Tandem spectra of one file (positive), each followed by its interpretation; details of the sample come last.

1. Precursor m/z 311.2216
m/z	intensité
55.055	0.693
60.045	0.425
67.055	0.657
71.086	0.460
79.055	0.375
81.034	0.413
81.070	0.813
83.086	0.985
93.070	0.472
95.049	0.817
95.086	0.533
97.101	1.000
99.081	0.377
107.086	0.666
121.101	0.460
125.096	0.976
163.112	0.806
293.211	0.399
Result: By mass alone: 97.101 C7H13+, 83.086 C6H11+, 81.070 C6H9+. Formula: undetermined. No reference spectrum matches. Eluted at 3.8 min.

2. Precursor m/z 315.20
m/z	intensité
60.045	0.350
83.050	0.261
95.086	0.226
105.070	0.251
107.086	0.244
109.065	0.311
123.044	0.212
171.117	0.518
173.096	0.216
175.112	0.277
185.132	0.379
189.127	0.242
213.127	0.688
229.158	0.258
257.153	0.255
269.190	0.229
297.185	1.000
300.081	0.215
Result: Reads as calcium adduct ion (CaC16H34NCl+). Eluted at 3.9 min.

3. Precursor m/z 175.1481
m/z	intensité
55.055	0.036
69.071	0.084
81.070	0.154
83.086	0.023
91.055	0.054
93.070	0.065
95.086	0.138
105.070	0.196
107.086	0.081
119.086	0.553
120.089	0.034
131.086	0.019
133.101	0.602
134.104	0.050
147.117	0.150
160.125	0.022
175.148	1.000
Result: By mass alone: 119.086 C9H11+, 105.070 C8H9+, 81.070 C6H9+. Formula: undetermined. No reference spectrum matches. Eluted at 3.8 min.

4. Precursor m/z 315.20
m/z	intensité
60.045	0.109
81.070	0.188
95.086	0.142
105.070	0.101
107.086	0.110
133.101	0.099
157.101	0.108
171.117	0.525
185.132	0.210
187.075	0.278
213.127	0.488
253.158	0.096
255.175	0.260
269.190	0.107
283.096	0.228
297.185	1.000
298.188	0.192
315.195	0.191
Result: Reads as calcium adduct ion (CaC16H34NCl+). Eluted at 3.9 min.

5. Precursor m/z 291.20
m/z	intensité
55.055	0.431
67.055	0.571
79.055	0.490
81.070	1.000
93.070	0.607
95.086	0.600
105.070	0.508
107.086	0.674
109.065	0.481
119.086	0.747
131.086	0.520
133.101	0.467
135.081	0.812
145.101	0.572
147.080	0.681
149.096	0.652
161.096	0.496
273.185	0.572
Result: By mass alone: 81.070 C6H9+, 79.055 C6H7+, 67.055 C5H7+. Formula: undetermined. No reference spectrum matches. Eluted at 3.8 min.

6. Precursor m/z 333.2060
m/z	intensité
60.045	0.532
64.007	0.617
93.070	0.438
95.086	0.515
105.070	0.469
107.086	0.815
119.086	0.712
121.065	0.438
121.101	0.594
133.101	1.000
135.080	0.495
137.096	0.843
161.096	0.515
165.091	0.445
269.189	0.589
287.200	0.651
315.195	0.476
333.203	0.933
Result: By mass alone: 119.086 C9H11+, 107.086 C8H11+, 60.045 C2H6NO+. Formula: undetermined. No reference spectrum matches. Eluted at 3.9 min.

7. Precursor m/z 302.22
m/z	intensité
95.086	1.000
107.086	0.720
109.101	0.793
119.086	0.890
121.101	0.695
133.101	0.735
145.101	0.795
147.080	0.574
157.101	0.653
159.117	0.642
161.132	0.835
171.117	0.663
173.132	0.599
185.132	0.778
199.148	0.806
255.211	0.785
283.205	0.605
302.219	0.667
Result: Ion C20H29O2+, likely [M+H]+ of C20H28O2; structure open. What was isolated is the M+1 isotope of that ion. Eluted at 3.9 min.

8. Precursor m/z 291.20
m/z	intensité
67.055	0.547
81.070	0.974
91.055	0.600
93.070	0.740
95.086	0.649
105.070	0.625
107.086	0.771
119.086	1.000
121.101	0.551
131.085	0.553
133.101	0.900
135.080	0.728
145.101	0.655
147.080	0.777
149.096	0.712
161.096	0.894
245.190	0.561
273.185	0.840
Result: By mass alone: 91.055 C7H7+, 81.070 C6H9+, 67.055 C5H7+. Formula: undetermined. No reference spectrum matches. Eluted at 3.9 min.

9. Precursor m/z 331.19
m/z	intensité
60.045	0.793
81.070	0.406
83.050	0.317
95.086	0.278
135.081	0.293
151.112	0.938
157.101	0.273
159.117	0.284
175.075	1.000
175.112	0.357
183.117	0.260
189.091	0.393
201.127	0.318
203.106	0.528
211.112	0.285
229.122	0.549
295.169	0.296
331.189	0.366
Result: By mass alone: 95.086 C7H11+, 81.070 C6H9+, 60.045 C2H6NO+. Formula: undetermined. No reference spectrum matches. Eluted at 3.8 min.

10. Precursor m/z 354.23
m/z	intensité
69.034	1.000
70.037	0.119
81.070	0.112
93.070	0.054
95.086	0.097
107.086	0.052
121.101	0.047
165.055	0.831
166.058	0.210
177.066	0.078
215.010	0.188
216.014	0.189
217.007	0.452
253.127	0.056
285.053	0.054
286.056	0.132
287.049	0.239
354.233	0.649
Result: By mass alone: 95.086 C7H11+, 93.070 C7H9+, 81.070 C6H9+. Formula: undetermined. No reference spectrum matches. Eluted at 3.9 min.

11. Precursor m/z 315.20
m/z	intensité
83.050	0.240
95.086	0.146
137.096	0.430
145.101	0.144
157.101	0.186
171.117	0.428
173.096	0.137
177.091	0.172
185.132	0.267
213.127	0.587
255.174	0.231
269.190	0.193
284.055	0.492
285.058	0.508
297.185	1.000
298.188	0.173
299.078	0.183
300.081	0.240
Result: Reads as calcium adduct ion (CaC16H34NCl+). Eluted at 3.8 min.

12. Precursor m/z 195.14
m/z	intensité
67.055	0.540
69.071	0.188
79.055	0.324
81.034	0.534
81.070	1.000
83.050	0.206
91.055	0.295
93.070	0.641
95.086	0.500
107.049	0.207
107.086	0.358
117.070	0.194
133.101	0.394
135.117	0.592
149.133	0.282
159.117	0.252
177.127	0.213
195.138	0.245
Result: By mass alone: 93.070 C7H9+, 81.070 C6H9+, 67.055 C5H7+. Formula: undetermined. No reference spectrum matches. Eluted at 3.8 min.

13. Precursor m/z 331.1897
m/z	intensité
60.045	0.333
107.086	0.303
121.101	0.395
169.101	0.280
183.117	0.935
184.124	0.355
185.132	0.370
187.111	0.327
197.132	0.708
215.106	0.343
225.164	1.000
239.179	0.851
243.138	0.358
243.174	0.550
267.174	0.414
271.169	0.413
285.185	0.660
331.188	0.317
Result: By mass alone: 107.086 C8H11+, 60.045 C2H6NO+. Formula: undetermined. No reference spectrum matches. Eluted at 3.9 min.

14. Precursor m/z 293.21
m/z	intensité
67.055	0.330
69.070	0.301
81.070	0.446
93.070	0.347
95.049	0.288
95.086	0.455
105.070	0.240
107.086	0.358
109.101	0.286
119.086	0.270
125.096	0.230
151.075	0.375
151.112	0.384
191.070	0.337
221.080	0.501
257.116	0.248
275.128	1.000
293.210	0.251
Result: By mass alone: 107.086 C8H11+, 95.086 C7H11+, 81.070 C6H9+. Formula: undetermined. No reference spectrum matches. Eluted at 3.8 min.

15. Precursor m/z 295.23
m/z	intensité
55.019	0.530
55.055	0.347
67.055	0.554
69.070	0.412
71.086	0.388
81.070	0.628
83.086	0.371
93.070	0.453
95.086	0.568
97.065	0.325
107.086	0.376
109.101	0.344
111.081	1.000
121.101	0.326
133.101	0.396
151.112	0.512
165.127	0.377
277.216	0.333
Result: By mass alone: 95.086 C7H11+, 81.070 C6H9+, 67.055 C5H7+. Formula: undetermined. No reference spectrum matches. Eluted at 3.9 min.

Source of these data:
Species: Euphorbiaceae
Instrument: Q-Exactive Plus
Preparation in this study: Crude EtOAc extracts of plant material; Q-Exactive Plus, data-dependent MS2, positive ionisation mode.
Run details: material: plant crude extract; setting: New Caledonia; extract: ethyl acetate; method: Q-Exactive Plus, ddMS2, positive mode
Study: New Caledonian Euphorbiaceae part1
